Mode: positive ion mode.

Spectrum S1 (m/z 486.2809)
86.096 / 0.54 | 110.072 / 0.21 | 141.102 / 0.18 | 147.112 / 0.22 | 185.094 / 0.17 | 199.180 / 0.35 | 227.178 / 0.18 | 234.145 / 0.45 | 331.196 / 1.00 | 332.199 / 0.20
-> Fragments with one fitting formula: 141.102 C7H13N2O+, 110.072 C5H8N3+, 86.096 C5H12N+. RT 4.1 min.

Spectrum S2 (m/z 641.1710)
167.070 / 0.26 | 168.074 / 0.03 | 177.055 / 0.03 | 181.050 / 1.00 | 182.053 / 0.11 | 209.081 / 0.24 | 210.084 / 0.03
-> Tentative composition C28H33O17+. Estimated probability 0.67. RT 4.2 min.
Peaks:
  m/z 209.081 C11H13O4+
  m/z 181.050 C9H9O4+
  m/z 167.070 C9H11O3+

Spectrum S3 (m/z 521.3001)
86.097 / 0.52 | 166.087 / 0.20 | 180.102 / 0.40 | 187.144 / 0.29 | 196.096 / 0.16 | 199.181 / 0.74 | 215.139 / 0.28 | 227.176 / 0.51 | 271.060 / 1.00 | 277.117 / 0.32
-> Fragments with one fitting formula: 166.087 C9H12NO2+, 86.097 C5H12N+. RT 4.2 min.

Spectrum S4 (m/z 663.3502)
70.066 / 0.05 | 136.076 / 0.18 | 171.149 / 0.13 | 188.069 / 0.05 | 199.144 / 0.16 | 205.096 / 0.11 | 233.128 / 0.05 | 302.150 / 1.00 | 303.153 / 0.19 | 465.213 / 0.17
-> [M+H]+ of C35H46N6O7; probably Tynorphin, CC(C)C(N)C(=O)NC(C(=O)NC(Cc1ccc(O)cc1)C(=O)N1CCCC1C(=O)NC(Cc1c[nH]c2ccccc12)C(=O)O)C(C)C or a near isomer. Estimated probability 0.76. RT 4.2 min.
Candidates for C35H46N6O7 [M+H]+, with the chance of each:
  Tynorphin, CC(C)C(N)C(=O)NC(C(=O)NC(Cc1ccc(O)cc1)C(=O)N1CCCC1C(=O)NC(Cc1c[nH]c2ccccc12)C(=O)O)C(C)C, p=0.76
  none of these, p=0.24
Peaks:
  m/z 465.213 C25H29N4O5+
  m/z 302.150 C16H20N3O3+
  m/z 233.128 C13H17N2O2+
  m/z 205.096 C9H11N5O+•
  m/z 199.144 C10H19N2O2+
  m/z 171.149 C9H19N2O+
  m/z 136.076 C8H10NO+
  m/z 70.066 C4H8N+

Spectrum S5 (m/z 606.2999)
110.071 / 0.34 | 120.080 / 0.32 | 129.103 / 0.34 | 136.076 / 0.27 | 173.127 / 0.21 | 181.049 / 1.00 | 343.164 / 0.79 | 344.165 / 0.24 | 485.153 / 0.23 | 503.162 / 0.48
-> Tentative composition C33H41N4O7+. The selected precursor is its M+1 isotope peak. Estimated probability 0.52. RT 4.2 min.

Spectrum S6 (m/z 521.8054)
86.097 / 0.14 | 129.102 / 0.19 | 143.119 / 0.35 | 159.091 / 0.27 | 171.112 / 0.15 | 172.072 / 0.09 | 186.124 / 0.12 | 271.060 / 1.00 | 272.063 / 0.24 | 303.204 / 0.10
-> Fragments with one fitting formula: 172.072 C6H10N3O3+, 143.119 C7H15N2O+, 129.102 C6H13N2O+. RT 4.2 min.

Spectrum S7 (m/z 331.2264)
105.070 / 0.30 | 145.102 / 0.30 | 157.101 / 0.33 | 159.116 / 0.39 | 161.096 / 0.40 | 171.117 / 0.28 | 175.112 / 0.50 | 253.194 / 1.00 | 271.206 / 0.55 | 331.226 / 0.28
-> The ion is C21H31O3+. Estimated probability 1.00. RT 4.3 min.
Candidates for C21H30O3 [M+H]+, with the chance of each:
  CC(=O)OC1CCC2(C)C(CCC3C4=CCC(=O)C4(C)CCC32)C1, p=0.11
  CC(=O)OC1CCC2(C)C(CCC3C4=CC(=O)CC4(C)CCC32)C1, p=0.07
  CC(=O)OC1CCC2(C)C(CCC3C4CCC(=O)C(C)=C4CC32)C1, p=0.05
  CC(=O)OC1CCC2(C)C3=CC(=O)C4(C)CCCC4C3CCC2C1, p=0.04
  none of these, p=0.73
Peaks:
  m/z 331.226 C21H31O3+ precursor
  m/z 271.206 C19H27O+ (loss of C2H4O2)
  m/z 175.112 C12H15O+
  m/z 171.117 C13H15+
  m/z 161.096 C11H13O+
  m/z 159.116 C12H15+
  m/z 157.101 C12H13+
  m/z 145.102 C11H13+
  m/z 105.070 C8H9+

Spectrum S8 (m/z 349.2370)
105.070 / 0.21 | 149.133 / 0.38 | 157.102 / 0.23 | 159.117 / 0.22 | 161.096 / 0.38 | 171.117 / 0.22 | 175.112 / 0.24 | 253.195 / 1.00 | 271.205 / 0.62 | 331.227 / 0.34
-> Neutral losses: H2O to 331.227. Fragments with one fitting formula: 171.117 C13H15+, 159.117 C12H15+, 149.133 C11H17+, 105.070 C8H9+. RT 4.3 min.

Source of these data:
Source: Acinonyx jubatus
Instrument: maXis
Study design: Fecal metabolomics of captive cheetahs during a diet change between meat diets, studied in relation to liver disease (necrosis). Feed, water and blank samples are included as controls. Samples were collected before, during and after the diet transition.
Material: feces
Health: healthy
Method: C18 positive ESI maXis
Study: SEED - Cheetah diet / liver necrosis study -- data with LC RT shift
